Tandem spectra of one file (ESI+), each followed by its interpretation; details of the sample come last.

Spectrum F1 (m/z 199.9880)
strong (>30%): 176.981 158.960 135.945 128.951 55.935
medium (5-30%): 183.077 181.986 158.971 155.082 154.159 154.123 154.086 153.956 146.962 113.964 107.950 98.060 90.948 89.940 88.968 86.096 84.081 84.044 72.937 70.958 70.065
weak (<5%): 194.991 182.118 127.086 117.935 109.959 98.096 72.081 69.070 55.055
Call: Probably not a sample metabolite as such: iron adduct ion, FeC5H8N2O3+. Estimated probability 0.95. tR 88 s.

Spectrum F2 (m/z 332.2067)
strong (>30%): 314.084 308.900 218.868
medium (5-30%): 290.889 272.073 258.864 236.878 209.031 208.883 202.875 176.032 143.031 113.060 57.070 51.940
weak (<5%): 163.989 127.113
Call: By mass alone: 113.060 C6H9O2+, 57.070 C4H9+. tR 92 s.

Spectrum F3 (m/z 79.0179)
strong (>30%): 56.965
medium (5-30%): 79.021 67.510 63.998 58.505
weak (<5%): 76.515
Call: The ion is C5H3O+. This ion alone may not settle the call. Some main peaks are unassigned, so the spectrum may be mixed. tR 93 s.

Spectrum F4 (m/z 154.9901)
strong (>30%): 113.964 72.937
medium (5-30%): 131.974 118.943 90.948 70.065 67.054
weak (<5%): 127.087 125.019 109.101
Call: Probably not a sample metabolite as such: iron adduct ion, FeC4H7N2O+. Estimated probability 0.91. tR 89 s.

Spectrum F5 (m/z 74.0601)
strong (>30%): 74.060 [C3H8NO+ precursor] 57.034 [C3H5O+ loss of NH3] 56.050 [C3H6N+ loss of H2O]
medium (5-30%): 57.070
Call: [M+H]+ of C3H7NO; best candidate, uncertain: Aminoacetone, CC(=O)CN. Estimated probability 0.52. tR 87 s.
Structure candidates for C3H7NO [M+H]+, most likely first: Aminoacetone, CC(=O)CN (52%); something else (48%)

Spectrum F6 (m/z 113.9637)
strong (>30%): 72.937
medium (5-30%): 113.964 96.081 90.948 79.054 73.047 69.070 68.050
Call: Probably not a sample metabolite as such: iron adduct ion, FeC2H4NO+. Estimated probability 0.97. tR 93 s.

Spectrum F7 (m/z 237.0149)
strong (>30%): 237.015 [C10H9N2OS2+ precursor] 177.012 [C8H5N2OS+ loss of C2H4S] 61.011 [C2H5S+]
medium (5-30%): 213.922 183.912 152.017 [C7H6NOS+ loss of C3H3NS] 86.006 [C3H4NS+] 81.070 55.935
weak (<5%): 164.985 123.955 115.964 93.070 69.070 67.054
Call: [M+H]+ of C10H8N2OS2; best candidate, uncertain: 2-(4,5-dihydro-1,3-thiazol-2-yl)-1,3-benzothiazol-6-ol, Oc1ccc2nc(C3=NCCS3)sc2c1. Estimated probability 0.50. tR 95 s.
Structure candidates for C10H8N2OS2 [M+H]+, most likely first: 2-(4,5-dihydro-1,3-thiazol-2-yl)-1,3-benzothiazol-6-ol, Oc1ccc2nc(C3=NCCS3)sc2c1 (50%); 2-(4,5-dihydro-1,3-thiazol-2-yl)-1,2-benzothiazol-3-one, O=c1c2ccccc2sn1C1=NCCS1 (4%); 2-(4,5-dihydro-1,3-thiazol-2-yl)-1,3-benzothiazol-4-ol, Oc1cccc2sc(C3=NCCS3)nc12 (4%); something else (42%)

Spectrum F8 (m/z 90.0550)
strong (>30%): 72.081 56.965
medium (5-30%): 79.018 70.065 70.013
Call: The ion is C3H8NO2+. Some main peaks are unassigned, so the spectrum may be mixed. tR 86 s.

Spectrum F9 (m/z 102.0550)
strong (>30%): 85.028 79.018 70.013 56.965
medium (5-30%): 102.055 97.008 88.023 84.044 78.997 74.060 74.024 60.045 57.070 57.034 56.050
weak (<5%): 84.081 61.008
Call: Tentative composition C4H8NO2+. Some main peaks are unassigned, so the spectrum may be mixed. tR 90 s.

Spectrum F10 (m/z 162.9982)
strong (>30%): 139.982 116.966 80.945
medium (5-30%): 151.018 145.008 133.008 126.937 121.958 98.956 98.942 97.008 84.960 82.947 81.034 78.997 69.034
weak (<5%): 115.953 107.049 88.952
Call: Reads as inorganic or metal-containing ion. This scan alone may not settle the call. Estimated probability 0.78. tR 85 s.

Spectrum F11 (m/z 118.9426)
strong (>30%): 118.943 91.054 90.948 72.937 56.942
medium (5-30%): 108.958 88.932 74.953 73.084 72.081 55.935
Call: Reads as inorganic or metal-containing ion. Estimated probability 0.80. tR 89 s.

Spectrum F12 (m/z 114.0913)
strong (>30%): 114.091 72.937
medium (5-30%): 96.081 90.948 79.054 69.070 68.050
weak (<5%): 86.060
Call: Tentative composition C6H12NO+. Possibly formed in the source. tR 86 s.

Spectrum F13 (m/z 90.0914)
strong (>30%): 90.091 [C4H12NO+ precursor] 72.081 [C4H10N+ loss of H2O] 56.965
medium (5-30%): 79.018 70.065 70.013
Call: Tentatively Dimethylethanolamine, CN(C)CCO or a related isomer (C4H11NO, [M+H]+). Class: Organonitrogen compounds. Estimated probability 0.51. tR 85 s.
Structure candidates for C4H11NO [M+H]+, most likely first: Dimethylethanolamine, CN(C)CCO (49%); something else (51%)

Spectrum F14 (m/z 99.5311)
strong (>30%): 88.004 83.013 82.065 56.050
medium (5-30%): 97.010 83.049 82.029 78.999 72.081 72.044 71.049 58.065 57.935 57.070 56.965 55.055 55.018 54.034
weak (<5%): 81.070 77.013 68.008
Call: Unassigned. tR 90 s.

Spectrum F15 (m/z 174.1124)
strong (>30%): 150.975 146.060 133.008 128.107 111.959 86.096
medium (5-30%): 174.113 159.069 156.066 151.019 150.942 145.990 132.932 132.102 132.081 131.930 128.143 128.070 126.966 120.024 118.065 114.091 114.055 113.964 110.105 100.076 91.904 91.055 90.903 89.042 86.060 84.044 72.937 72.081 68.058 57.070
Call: C8H16NO3+; most likely C8H15NO3 as [M+H]+. No structure assigned. tR 89 s.

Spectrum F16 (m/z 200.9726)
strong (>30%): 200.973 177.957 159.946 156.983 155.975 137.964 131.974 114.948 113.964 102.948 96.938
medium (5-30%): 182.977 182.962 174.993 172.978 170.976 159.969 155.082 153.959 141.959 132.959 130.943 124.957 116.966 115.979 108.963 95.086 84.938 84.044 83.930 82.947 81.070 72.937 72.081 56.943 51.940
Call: Reads as inorganic or metal-containing ion. Estimated probability 0.65. tR 94 s.

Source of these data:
MS platform: Q Exactive
Sample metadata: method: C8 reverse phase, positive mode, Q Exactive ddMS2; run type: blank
Project: Mice GIMap Small-Intestine Positive
